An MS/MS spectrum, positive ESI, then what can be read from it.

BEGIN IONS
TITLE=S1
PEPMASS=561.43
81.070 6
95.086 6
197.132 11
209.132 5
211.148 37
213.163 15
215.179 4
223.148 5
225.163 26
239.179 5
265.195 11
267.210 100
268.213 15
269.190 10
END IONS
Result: By mass alone: 95.086 C7H11+. It comes off at 56.5 min.

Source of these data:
Species: Aspergillus wentii
MS platform: Q Exactive
Project: FAC-MS A terreus
Accession: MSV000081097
